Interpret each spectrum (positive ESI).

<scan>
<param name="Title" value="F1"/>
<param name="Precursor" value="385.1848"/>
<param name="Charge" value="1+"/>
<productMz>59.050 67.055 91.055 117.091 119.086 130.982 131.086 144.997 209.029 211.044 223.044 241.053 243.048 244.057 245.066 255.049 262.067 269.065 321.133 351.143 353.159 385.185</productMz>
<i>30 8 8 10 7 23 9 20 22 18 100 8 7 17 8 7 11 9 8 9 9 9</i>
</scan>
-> Low-mass fragments fit 131.086 C10H11+, 119.086 C9H11+, 117.091 C6H13O2+, 91.055 C7H7+, 67.055 C5H7+, 59.050 C3H7O+. Eluted at 22.5 min.

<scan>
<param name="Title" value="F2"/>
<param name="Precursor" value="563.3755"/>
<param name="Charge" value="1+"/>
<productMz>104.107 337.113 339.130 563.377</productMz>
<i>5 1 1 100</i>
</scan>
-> Ion formula C27H56NaO10+; adduct and structure open. This ion alone may not settle the call. Eluted at 22.5 min.

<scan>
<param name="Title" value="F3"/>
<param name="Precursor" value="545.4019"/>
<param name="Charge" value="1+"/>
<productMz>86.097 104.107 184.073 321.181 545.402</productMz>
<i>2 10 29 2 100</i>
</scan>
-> Low-mass fragments fit 104.107 C5H14NO+, 86.097 C5H12N+. Possible markers: 104.107 (choline). Eluted at 22.5 min.

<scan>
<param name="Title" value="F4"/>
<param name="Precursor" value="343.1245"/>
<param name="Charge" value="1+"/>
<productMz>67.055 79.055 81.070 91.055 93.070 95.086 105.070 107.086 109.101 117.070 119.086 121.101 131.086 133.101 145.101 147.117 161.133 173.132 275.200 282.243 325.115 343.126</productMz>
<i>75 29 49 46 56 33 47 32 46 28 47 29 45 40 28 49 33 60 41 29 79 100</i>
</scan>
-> Neutral losses: H2O to 325.115. Low-mass fragments fit 147.117 C11H15+, 133.101 C10H13+, 131.086 C10H11+, 121.101 C9H13+, 119.086 C9H11+, 117.070 C9H9+, 109.101 C8H13+, 107.086 C8H11+, 105.070 C8H9+, 95.086 C7H11+, 93.070 C7H9+, 91.055 C7H7+, 81.070 C6H9+, 79.055 C6H7+, 67.055 C5H7+. Possible markers: 91.055 (benzyl or tropylium). Eluted at 22.5 min.

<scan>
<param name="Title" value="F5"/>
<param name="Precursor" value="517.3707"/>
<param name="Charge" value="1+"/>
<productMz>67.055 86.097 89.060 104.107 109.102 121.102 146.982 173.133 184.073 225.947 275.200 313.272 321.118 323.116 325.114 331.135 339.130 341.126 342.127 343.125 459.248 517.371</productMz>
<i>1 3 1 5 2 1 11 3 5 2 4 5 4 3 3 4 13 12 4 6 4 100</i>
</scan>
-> Low-mass fragments fit 173.133 C13H17+, 121.102 C9H13+, 109.102 C8H13+, 104.107 C5H14NO+, 89.060 C4H9O2+, 86.097 C5H12N+, 67.055 C5H7+. Possible markers: 104.107 (choline). Eluted at 22.5 min.

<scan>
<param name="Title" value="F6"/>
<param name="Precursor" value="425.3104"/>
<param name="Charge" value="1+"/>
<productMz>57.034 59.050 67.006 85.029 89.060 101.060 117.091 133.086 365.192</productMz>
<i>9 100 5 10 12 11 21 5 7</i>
<assignment>"C3H5O+" "C3H7O+" "" "C4H5O2+" "C4H9O2+" "C5H9O2+" "C6H13O2+" "C6H13O3+" ""</assignment>
</scan>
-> [M+H]+ of C21H44O8, probably PPG (7), CC(O)COC(C)COC(C)COC(C)COC(C)COC(C)COC(C)CO. Likely class: Organooxygen compounds. Eluted at 22.5 min.
Ranked candidates for C21H44O8 [M+H]+: PPG (7), CC(O)COC(C)COC(C)COC(C)COC(C)COC(C)COC(C)CO, p=0.70; something else, p=0.30

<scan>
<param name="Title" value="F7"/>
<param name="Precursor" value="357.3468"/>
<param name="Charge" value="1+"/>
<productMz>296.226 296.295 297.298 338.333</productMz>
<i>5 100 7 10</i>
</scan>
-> Ion formula probably C21H45N2O2+. Eluted at 22.5 min.

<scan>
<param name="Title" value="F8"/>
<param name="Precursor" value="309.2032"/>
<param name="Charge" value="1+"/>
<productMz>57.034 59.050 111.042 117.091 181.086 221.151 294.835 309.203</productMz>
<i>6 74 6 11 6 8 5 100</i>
<assignment>"C3H5O+" "C3H7O+" "C4H8NaO2+ loss of C12H22O2" "C6H13O2+ loss of C10H17NaO2" "" "" "" "C16H30NaO4+ (precursor)"</assignment>
</scan>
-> Tentatively 2,2,4-Trimethyl-1,3-pentadienol diisobutyrate, CC(C)C(=O)OCC(C)(C)C(OC(=O)C(C)C)C(C)C (C16H30O4, [M+Na]+). Eluted at 22.5 min.
Ranked candidates for C16H30O4 [M+Na]+: 2,2,4-Trimethyl-1,3-pentadienol diisobutyrate, CC(C)C(=O)OCC(C)(C)C(OC(=O)C(C)C)C(C)C, p=0.52; something else, p=0.48

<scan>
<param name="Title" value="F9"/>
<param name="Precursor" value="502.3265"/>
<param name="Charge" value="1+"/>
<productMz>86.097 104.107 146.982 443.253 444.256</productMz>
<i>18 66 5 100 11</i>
<assignment>"C5H12N+" "C5H14NO+" "C2H5NaO4P+" "C21H41NaO6P+ loss of C3H9N" ""</assignment>
</scan>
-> Ion C24H50NNaO6P+, likely [M+Na]+ of C24H50NO6P; structure open. Likely class: Glycerophospholipids. Eluted at 22.5 min.

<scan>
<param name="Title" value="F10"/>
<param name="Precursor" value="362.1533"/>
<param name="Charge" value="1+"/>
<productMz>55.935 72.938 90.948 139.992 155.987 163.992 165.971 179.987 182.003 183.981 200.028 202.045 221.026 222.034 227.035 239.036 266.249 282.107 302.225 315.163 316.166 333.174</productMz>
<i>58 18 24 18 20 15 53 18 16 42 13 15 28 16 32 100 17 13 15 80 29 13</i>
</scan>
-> Reads as iron adduct ion (FeC17H28N3O2+). Eluted at 22.6 min.

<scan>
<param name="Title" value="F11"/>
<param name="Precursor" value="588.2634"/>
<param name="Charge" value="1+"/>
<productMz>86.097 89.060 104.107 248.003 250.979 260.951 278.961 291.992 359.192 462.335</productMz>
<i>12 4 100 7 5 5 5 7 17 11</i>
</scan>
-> Low-mass fragments fit 104.107 C5H14NO+, 86.097 C5H12N+. Possible markers: 104.107 (choline). Eluted at 22.6 min.

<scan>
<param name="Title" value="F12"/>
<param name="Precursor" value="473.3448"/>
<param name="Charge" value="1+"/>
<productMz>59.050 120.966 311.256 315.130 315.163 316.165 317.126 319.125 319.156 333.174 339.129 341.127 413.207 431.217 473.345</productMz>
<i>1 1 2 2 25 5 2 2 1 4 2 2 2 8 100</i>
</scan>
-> Ion formula probably C24H50NaO7+. This ion alone may not settle the call. Eluted at 22.6 min.

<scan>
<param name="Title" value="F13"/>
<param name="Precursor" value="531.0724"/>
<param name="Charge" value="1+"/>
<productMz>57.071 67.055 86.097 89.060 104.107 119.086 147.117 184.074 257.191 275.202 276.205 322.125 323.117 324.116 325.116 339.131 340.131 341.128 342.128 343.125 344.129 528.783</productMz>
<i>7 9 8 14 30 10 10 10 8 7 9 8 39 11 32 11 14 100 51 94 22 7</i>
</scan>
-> Low-mass fragments fit 147.117 C11H15+, 119.086 C9H11+, 104.107 C5H14NO+, 89.060 C4H9O2+, 86.097 C5H12N+, 67.055 C5H7+. Possible markers: 104.107 (choline). Eluted at 22.6 min.

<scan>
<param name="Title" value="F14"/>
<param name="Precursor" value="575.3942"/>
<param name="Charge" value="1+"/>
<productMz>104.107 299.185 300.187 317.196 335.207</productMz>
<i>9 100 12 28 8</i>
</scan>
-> Tentative formulas, best first: C34H55O7+ (score 0.80, explains 72%). If right, neutral C34H54O7, [M+H]+. If C34H55O7+: fragment formulas: 335.207 C16H31O7+, 317.196 C16H29O6+, 299.185 C16H27O5+. Eluted at 22.6 min.

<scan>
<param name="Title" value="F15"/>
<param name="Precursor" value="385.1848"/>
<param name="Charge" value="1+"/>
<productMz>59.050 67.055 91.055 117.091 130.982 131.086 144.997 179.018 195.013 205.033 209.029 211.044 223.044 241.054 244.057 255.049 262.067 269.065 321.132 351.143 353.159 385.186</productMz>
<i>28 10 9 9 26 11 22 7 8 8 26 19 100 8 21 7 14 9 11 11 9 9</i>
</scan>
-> Low-mass fragments fit 131.086 C10H11+, 117.091 C6H13O2+, 91.055 C7H7+, 67.055 C5H7+. Eluted at 22.6 min.

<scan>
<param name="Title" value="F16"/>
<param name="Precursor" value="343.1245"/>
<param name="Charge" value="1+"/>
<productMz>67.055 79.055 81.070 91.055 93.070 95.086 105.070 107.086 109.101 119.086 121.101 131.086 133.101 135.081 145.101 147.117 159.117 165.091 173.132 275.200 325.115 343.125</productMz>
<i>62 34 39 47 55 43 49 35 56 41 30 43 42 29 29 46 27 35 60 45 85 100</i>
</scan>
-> Neutral losses: H2O to 325.115. Low-mass fragments fit 159.117 C12H15+, 145.101 C11H13+, 135.081 C9H11O+, 133.101 C10H13+, 131.086 C10H11+, 121.101 C9H13+, 119.086 C9H11+, 109.101 C8H13+, 107.086 C8H11+, 105.070 C8H9+, 95.086 C7H11+, 93.070 C7H9+, 91.055 C7H7+, 81.070 C6H9+, 79.055 C6H7+, 67.055 C5H7+. Possible markers: 91.055 (benzyl or tropylium). Eluted at 22.6 min.

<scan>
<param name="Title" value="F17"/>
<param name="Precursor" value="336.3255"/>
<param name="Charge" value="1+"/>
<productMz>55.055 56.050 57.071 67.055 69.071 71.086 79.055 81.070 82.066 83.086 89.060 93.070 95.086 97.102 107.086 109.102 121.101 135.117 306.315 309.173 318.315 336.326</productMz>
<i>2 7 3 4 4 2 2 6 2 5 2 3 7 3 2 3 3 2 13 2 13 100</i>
<assignment>"C4H7+" "C3H6N+" "C4H9+" "C5H7+" "C5H9+" "C5H11+" "C6H7+" "C6H9+" "C5H8N+" "C6H11+" "" "C7H9+" "C7H11+" "C7H13+" "C8H11+" "C8H13+" "C9H13+" "C10H15+" "C21H40N+ loss of CH2O" "" "" "C22H42NO+ (precursor)"</assignment>
</scan>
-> Ion formula C22H42NO+; adduct and structure open. Eluted at 22.6 min.

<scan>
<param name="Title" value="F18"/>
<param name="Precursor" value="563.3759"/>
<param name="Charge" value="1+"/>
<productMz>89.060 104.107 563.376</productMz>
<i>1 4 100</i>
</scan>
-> Ion formula C27H56NaO10+; adduct and structure open. This ion alone may not settle the call. Eluted at 22.6 min.

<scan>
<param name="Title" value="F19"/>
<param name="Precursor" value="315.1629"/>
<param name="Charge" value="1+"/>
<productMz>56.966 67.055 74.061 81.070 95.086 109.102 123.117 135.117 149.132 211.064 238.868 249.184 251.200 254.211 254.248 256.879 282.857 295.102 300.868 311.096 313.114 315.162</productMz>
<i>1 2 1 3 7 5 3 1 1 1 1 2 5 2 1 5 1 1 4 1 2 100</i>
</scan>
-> Low-mass fragments fit 123.117 C9H15+, 109.102 C8H13+, 95.086 C7H11+, 81.070 C6H9+, 74.061 C3H8NO+, 67.055 C5H7+. Eluted at 22.6 min.

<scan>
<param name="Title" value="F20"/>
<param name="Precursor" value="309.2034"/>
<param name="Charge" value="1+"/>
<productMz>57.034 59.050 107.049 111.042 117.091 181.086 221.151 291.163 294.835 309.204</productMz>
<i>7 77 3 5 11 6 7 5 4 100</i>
<assignment>"C3H5O+" "C3H7O+" "C7H7O+" "C4H8NaO2+ loss of C12H22O2" "C6H13O2+ loss of C10H17NaO2" "" "" "" "" "C16H30NaO4+ (precursor)"</assignment>
</scan>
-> Tentatively 2,2,4-Trimethyl-1,3-pentadienol diisobutyrate, CC(C)C(=O)OCC(C)(C)C(OC(=O)C(C)C)C(C)C (C16H30O4, [M+Na]+). Eluted at 22.6 min.
Ranked candidates for C16H30O4 [M+Na]+: 2,2,4-Trimethyl-1,3-pentadienol diisobutyrate, CC(C)C(=O)OCC(C)(C)C(OC(=O)C(C)C)C(C)C, p=0.52; something else, p=0.48

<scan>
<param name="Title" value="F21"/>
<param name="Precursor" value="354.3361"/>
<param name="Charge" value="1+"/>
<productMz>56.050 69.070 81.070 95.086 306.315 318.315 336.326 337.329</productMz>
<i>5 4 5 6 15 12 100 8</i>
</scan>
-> Ion formula C22H44NO2+; adduct and structure open. Eluted at 22.7 min.

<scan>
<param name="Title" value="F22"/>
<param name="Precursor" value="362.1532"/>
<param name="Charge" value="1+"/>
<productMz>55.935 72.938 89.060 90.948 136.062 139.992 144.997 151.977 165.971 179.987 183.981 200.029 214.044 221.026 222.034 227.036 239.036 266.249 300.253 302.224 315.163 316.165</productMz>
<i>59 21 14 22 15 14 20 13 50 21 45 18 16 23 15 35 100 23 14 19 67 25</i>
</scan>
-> Reads as iron adduct ion (FeC17H28N3O2+). Eluted at 22.7 min.

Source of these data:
Species: Bathymodiolus childressi
Acquired on: Q Exactive
Preparation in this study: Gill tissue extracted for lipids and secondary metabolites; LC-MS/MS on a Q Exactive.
Sample: material: gill tissue
Title: Bathymodiolus comp
